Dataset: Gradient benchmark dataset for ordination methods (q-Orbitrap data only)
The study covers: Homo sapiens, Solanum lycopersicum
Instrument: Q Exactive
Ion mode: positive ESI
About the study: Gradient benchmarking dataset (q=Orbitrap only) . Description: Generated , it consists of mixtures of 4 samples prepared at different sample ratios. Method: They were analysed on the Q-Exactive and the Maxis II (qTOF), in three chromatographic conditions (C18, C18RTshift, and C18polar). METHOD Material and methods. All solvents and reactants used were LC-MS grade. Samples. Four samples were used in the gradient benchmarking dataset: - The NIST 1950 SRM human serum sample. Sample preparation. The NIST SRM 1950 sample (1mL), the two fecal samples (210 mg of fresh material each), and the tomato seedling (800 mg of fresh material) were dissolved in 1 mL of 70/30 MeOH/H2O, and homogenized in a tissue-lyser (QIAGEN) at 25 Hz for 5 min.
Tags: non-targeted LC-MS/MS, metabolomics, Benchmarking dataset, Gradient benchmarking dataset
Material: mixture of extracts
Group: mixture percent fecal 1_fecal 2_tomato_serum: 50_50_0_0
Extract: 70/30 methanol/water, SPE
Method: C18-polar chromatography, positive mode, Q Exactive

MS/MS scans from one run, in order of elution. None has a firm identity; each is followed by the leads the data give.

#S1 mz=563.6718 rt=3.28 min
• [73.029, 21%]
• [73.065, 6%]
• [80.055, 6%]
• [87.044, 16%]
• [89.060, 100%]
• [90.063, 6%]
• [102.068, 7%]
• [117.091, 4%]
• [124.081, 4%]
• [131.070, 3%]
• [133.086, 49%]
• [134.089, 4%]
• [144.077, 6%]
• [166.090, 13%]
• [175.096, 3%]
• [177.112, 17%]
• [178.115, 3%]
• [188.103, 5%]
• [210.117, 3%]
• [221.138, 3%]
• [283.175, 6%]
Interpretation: Low-mass fragments fit 144.077 C5H10N3O2+, 133.086 C6H13O3+, 89.060 C4H9O2+, 87.044 C4H7O2+, 73.065 C4H9O+, 73.029 C3H5O2+. Often a marker: 133.086 (polyethylene glycol unit), 89.060 (polyethylene glycol unit); isomers are possible. No confident formula. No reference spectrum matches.

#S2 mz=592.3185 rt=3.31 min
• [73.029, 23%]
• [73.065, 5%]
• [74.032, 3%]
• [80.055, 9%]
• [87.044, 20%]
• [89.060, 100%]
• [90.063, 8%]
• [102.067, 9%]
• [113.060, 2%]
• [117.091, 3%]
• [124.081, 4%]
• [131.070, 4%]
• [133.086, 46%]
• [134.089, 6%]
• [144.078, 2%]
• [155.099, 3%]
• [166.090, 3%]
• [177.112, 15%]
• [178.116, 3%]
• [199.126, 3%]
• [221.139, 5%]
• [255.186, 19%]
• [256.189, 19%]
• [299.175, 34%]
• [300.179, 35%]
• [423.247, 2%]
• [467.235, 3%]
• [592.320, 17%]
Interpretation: Low-mass fragments fit 133.086 C6H13O3+, 89.060 C4H9O2+, 87.044 C4H7O2+, 73.029 C3H5O2+. Often a marker: 133.086 (polyethylene glycol unit), 89.060 (polyethylene glycol unit); isomers are possible. No confident formula. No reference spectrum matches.

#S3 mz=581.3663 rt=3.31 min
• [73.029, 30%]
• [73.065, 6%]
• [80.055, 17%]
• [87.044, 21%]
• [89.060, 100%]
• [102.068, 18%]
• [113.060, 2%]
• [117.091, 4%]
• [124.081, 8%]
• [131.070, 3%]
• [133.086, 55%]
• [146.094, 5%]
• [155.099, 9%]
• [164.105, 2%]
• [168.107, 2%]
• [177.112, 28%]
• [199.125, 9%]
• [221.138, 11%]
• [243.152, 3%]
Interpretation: Low-mass fragments fit 133.086 C6H13O3+, 89.060 C4H9O2+, 87.044 C4H7O2+, 73.065 C4H9O+, 73.029 C3H5O2+. Often a marker: 133.086 (polyethylene glycol unit), 89.060 (polyethylene glycol unit); isomers are possible. No confident formula. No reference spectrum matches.

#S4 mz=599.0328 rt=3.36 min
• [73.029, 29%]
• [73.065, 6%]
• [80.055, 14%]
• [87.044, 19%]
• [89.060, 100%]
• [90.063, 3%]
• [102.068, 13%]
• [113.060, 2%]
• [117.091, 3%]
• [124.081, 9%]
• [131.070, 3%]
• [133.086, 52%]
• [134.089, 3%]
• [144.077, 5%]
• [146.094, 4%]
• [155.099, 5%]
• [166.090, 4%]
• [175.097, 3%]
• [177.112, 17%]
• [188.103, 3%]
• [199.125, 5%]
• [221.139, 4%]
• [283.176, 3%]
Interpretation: Low-mass fragments fit 133.086 C6H13O3+, 89.060 C4H9O2+, 87.044 C4H7O2+, 73.065 C4H9O+, 73.029 C3H5O2+. Often a marker: 133.086 (polyethylene glycol unit), 89.060 (polyethylene glycol unit); isomers are possible. No confident formula. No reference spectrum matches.

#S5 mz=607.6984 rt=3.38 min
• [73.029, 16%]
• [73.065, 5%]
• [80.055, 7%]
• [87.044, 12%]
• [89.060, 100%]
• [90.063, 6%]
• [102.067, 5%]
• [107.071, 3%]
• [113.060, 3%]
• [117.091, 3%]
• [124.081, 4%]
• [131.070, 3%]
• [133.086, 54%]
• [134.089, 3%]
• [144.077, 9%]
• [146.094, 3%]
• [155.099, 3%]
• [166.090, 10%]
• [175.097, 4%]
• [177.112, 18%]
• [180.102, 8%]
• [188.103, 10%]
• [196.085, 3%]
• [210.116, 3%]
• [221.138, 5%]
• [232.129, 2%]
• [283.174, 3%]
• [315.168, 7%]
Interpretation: Low-mass fragments fit 144.077 C5H10N3O2+, 133.086 C6H13O3+, 89.060 C4H9O2+, 87.044 C4H7O2+, 73.029 C3H5O2+. Often a marker: 133.086 (polyethylene glycol unit), 89.060 (polyethylene glycol unit); isomers are possible. No confident formula. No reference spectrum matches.

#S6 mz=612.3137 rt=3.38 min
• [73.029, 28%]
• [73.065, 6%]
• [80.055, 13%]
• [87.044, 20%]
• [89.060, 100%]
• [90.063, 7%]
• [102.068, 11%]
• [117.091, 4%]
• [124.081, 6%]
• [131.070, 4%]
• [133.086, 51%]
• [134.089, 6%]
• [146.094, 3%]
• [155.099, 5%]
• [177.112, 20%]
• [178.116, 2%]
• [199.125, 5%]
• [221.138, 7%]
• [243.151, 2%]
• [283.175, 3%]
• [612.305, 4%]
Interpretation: Low-mass fragments fit 133.086 C6H13O3+, 89.060 C4H9O2+, 87.044 C4H7O2+, 73.065 C4H9O+, 73.029 C3H5O2+. Often a marker: 133.086 (polyethylene glycol unit), 89.060 (polyethylene glycol unit); isomers are possible. Formula candidates: C27H51NO12P+, score 0.21. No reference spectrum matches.

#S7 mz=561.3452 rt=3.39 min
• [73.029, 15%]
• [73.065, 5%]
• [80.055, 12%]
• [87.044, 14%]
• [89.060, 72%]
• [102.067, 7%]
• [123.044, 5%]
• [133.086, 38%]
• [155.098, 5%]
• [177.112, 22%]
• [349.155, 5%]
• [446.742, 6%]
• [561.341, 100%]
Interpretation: Low-mass fragments fit 133.086 C6H13O3+, 123.044 C7H7O2+, 89.060 C4H9O2+, 87.044 C4H7O2+, 73.065 C4H9O+, 73.029 C3H5O2+. Often a marker: 133.086 (polyethylene glycol unit), 89.060 (polyethylene glycol unit); isomers are possible. No confident formula. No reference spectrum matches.

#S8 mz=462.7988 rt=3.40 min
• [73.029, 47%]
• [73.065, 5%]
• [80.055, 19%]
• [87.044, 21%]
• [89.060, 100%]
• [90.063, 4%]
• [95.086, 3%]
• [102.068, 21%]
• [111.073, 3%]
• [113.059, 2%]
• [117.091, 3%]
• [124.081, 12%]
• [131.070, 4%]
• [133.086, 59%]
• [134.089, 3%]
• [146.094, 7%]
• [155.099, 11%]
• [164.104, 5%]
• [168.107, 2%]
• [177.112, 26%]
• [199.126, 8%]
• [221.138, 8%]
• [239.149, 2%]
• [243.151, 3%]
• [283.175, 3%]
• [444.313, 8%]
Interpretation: Low-mass fragments fit 133.086 C6H13O3+, 89.060 C4H9O2+, 87.044 C4H7O2+, 73.029 C3H5O2+. Often a marker: 133.086 (polyethylene glycol unit), 89.060 (polyethylene glycol unit); isomers are possible. No confident formula. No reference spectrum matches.
